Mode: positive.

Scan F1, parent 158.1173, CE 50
143.0729:100 56.0494:62[C3H6N+] 112.1120:51[C7H14N+ (loss of CH2O2)] 70.0650:17[C4H8N+ (loss of C4H8O2)] 44.0494:15[C2H6N+] 158.1169:12[C8H16NO2+ (precursor)] 130.0649:11 69.0696:11[C5H9+ (loss of C3H7NO2)] 102.0550:9[C4H8NO2+ (loss of C4H8)] 117.0573:7 41.0385:7[C3H5+] 43.0541:6[C3H7+] 71.0853:5[C5H11+ (loss of C3H5NO2)] 55.0542:4[C4H7+]
Assignment: Likely formula C8H15NO2 ([M+H]+, ion C8H16NO2+). Estimated probability 0.73. Retention time: 4.9 min.

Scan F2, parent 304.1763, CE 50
245.1283:100[C14H17N2O2+ (loss of CH5N3)] 98.0600:43[C5H8NO+] 217.1335:43[C13H17N2O+ (loss of C2H5N3O)] 304.1766:31[C15H22N5O2+ (precursor)] 91.0541:28[C7H7+] 120.0807:25[C8H10N+] 200.1069:19[C13H14NO+] 287.1499:10[C15H19N4O2+ (loss of NH3)] 172.1120:10[C12H14N+] 70.0650:10[C4H8N+] 175.0866:9[C10H11N2O+] 130.0651:5[C9H8N+] 60.0556:4 244.1433:4[C14H18N3O+ (loss of CH4N2O)]
Assignment: [M+H]+ of C15H21N5O2; probably N=C(N)NCCCC1NC(=O)C(Cc2ccccc2)NC1=O or a near isomer. Estimated probability 0.77. Retention time: 4.8 min.
Candidates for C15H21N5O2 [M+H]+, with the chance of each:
0.77 N=C(N)NCCCC1NC(=O)C(Cc2ccccc2)NC1=O
0.23 other

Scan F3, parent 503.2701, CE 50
86.0963:100[C5H12N+] 84.0441:49[C4H6NO+] 132.1019:35[C6H14NO2+] 102.0553:11[C4H8NO2+] 389.4428:9 198.8539:9 423.0368:8 384.9279:8 411.8089:8
Assignment: Best ion formula, uncertain: C22H39N4O9+. Estimated probability 0.74. Retention time: 4.9 min.

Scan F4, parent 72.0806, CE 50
55.0541:100[C4H7+ (loss of NH3)] 72.0807:93[C4H10N+ (precursor)] 57.0571:13
Assignment: Ion formula C4H10N+; adduct and structure open. May be an in-source fragment. Estimated probability 1.00. Retention time: 4.8 min.

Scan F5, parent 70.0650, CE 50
70.0650:100[C4H8N+ (precursor)] 43.0541:1[C3H7+ (loss of HCN)] 68.0493:1 41.0384:1[C3H5+ (loss of CH3N)]
Assignment: Ion formula C4H8N+; adduct and structure open. Estimated probability 0.99. Retention time: 4.8 min.

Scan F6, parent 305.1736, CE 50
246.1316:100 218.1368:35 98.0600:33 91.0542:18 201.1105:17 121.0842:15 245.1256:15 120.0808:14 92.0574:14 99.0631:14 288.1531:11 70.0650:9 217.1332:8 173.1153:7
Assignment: By mass alone: 120.0808 C8H10N+, 98.0600 C5H8NO+, 91.0542 C7H7+, 70.0650 C4H8N+. No formula scored well. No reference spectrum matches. The spectrum may be mixed. Retention time: 4.8 min.

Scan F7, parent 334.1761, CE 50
70.0650:100[C4H8N+] 175.0862:27[C10H11N2O+] 120.0808:23[C8H10N+] 221.0916:20[C11H13N2O3+] 158.0599:19[C10H8NO+] 86.0964:16[C5H12N+] 130.0651:8[C9H8N+] 217.1340:7[C13H17N2O+] 132.0444:5[C8H6NO+] 157.0761:4[C10H9N2+]
Assignment: Tentatively Pro-Phe-Ala, CC(NC(=O)C(Cc1ccccc1)NC(=O)C1CCCN1)C(=O)O or a related isomer (C17H23N3O4, [M+H]+). Estimated probability 0.68. Retention time: 5.0 min.
Candidates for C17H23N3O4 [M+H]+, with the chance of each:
0.68 Pro-Phe-Ala, CC(NC(=O)C(Cc1ccccc1)NC(=O)C1CCCN1)C(=O)O
0.32 other

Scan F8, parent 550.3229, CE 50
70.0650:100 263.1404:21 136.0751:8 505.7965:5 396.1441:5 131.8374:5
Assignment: By mass alone: 136.0751 C8H10NO+, 70.0650 C4H8N+. No formula scored well. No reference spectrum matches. Retention time: 4.9 min.

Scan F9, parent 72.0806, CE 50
55.0542:100[C4H7+ (loss of NH3)] 72.0807:91[C4H10N+ (precursor)] 57.0572:16
Assignment: Ion formula C4H10N+; adduct and structure open. Estimated probability 1.00. Retention time: 4.9 min.

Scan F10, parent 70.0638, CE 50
70.0650:100[C4H8N+ (precursor)] 43.0542:1[C3H7+ (loss of HCN)] 68.0494:1 41.0385:1[C3H5+ (loss of CH3N)]
Assignment: Best ion formula, uncertain: C4H8N+. Estimated probability 0.88. Retention time: 5.0 min.

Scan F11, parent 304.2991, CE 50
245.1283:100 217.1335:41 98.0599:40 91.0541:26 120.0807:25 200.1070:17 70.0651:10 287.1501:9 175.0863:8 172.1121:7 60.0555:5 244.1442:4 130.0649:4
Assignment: Best ion formula, uncertain: C21H38N+. Some main peaks are unassigned, so the spectrum may be mixed. The spectrum may be mixed. Retention time: 4.8 min.

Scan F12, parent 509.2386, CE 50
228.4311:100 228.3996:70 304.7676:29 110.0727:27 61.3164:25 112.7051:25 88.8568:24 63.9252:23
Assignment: Best ion formula, uncertain: C27H33N4O6+. Another ion of the same compound would help confirm this. Some main peaks are unassigned, so the spectrum may be mixed. Retention time: 4.9 min.

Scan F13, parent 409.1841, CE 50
120.0809:100[C8H10N+] 121.0842:63 86.0963:62[C5H12N+] 87.1001:16 70.0650:11[C4H8N+] 409.1866:9[C17H30KN4O5+ (precursor)] 148.0617:9 304.1310:8[C15H23KNO3+] 405.8578:8
Assignment: Likely formula C17H30N4O5 ([M+K]+, ion C17H30KN4O5+). Likely class: Polypeptides. Another ion of the same compound would help confirm this. Estimated probability 0.86. Retention time: 5.0 min.

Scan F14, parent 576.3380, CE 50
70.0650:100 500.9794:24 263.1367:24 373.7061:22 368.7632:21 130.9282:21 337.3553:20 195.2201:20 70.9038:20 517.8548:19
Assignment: Best ion formula, uncertain: C29H46N5O7+. A better scan would help confirm this. Some main peaks are unassigned, so the spectrum may be mixed. Retention time: 4.9 min.

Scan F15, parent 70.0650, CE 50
70.0650:100[C4H8N+ (precursor)] 43.0541:1[C3H7+ (loss of HCN)] 68.0494:1
Assignment: Ion formula C4H8N+; adduct and structure open. Estimated probability 0.99. Retention time: 4.9 min.

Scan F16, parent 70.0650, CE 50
70.0650:100[C4H8N+ (precursor)] 43.0541:1[C3H7+ (loss of HCN)] 68.0494:1 41.0384:1[C3H5+ (loss of CH3N)]
Assignment: Ion formula C4H8N+; adduct and structure open. Estimated probability 0.99. Retention time: 4.9 min.

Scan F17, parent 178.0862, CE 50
178.0861:100[C10H12NO2+ (precursor)] 137.0469:6[C7H7NO2+•] 162.0556:3[C9H8NO2+ (loss of CH4)] 132.0804:3[C9H10N+ (loss of CH2O2)] 151.9919:2
Assignment: Likely formula C10H11NO2 ([M+H]+, ion C10H12NO2+). Estimated probability 0.85. Retention time: 4.8 min.

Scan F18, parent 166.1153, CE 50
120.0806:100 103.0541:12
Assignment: No formula scored well. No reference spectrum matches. The spectrum may be mixed. Retention time: 4.8 min.

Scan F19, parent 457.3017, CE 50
70.0651:100[C4H8N+] 86.0964:25[C5H12N+] 243.9239:15 66.9160:14 131.9089:13 50.9298:12 161.9103:12
Assignment: Best ion formula, uncertain: C22H41N4O6+. A better scan would help confirm this. Estimated probability 0.70. Retention time: 4.8 min.

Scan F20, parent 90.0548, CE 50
44.0494:100[C2H6N+ (loss of CH2O2)]
Assignment: Likely formula C3H7NO2 ([M+H]+, ion C3H8NO2+). A better scan would help confirm this. Estimated probability 0.78. Retention time: 4.9 min.
Candidates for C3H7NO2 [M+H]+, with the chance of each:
0.31 Alanine, CC(N)C(=O)O
0.04 beta-Alanine, NCCC(=O)O
0.03 Sarcosine, CNCC(=O)O
0.62 other

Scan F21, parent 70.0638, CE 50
70.0650:100[C4H8N+ (precursor)] 43.0541:1[C3H7+ (loss of HCN)] 68.0494:1 41.0384:1[C3H5+ (loss of CH3N)] 42.0338:1[C2H4N+ (loss of C2H4)]
Assignment: Best ion formula, uncertain: C4H8N+. Estimated probability 0.88. Retention time: 4.9 min.

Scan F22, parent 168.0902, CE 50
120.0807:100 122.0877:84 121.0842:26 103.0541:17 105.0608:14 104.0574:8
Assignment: By mass alone: 120.0807 C8H10N+, 103.0541 C8H7+. No formula scored well. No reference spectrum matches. Retention time: 4.8 min.

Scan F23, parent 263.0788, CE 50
70.0650:100[C4H8N+]
Assignment: Ion formula C11H16KN2O3+; adduct and structure open. Another ion of the same compound would help confirm this. Estimated probability 0.94. The spectrum may be mixed. Retention time: 4.8 min.

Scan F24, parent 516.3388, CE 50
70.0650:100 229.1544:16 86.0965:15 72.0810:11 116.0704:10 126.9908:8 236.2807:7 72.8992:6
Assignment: By mass alone: 116.0704 C5H10NO2+, 86.0965 C5H12N+, 72.0810 C4H10N+, 70.0650 C4H8N+. No formula scored well. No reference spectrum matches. Retention time: 4.8 min.

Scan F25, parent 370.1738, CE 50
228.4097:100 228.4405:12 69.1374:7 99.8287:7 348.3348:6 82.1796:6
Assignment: Ion formula C15H29KN3O5+; adduct and structure open. Another ion of the same compound would help confirm this. Some main peaks are unassigned, so the spectrum may be mixed. Retention time: 4.8 min.

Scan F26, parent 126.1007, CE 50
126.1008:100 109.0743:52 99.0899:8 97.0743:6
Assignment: Losses from the precursor: NH3 to 109.0743, HCN to 99.0899. No formula scored well. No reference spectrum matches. Retention time: 4.8 min.

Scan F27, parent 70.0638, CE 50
70.0650:100[C4H8N+ (precursor)] 43.0541:1[C3H7+ (loss of HCN)] 68.0494:1 41.0385:1[C3H5+ (loss of CH3N)]
Assignment: Best ion formula, uncertain: C4H8N+. Estimated probability 0.88. Retention time: 4.8 min.

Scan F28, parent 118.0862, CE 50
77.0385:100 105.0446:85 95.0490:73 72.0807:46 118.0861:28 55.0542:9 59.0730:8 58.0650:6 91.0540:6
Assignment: Ion formula C5H12NO2+; adduct and structure open. Some main peaks are unassigned, so the spectrum may be mixed. Retention time: 4.8 min.

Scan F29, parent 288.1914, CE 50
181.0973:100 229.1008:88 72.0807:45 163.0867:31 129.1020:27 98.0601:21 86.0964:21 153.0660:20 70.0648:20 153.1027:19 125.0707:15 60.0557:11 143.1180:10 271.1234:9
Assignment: Ion formula C13H26N3O4+; adduct and structure open. A better scan would help confirm this. The spectrum may be mixed. Retention time: 4.8 min.

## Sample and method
Source: Escherichia coli
Acquired on: Thermo Orbitrap Exploris 240
Dose: 4x MIC
Strain: clinical isolate
Time: 0 h
Material: culture supernatant
Dataset: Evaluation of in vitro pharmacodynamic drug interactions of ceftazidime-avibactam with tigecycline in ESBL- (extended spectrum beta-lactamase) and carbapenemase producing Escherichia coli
